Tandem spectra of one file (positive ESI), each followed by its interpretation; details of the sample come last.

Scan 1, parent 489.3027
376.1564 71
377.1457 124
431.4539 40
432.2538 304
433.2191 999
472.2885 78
Tentative composition C29H44O4P+. The selected precursor is its M+2 isotope peak. tR 360 s.

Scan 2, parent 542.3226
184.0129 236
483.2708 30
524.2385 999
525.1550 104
Tentative composition C28H49NO7P+. Much of the strong signal is not assigned to this ion. tR 365 s.

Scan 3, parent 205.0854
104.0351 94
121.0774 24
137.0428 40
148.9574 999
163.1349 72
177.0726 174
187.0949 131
Tentative composition C12H13O3+. This scan alone may not settle the call. Much of the strong signal is not assigned to this ion. tR 368 s.

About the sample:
Acquired on: LTQ Velos ETD
Study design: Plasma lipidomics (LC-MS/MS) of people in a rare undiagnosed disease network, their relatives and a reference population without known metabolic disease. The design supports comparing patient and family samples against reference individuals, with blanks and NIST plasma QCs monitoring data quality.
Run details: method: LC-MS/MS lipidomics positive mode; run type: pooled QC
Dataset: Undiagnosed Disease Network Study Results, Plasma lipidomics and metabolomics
Keywords: metabolomics, lipidomics, rare disease, undiagnosed diseases, plasma
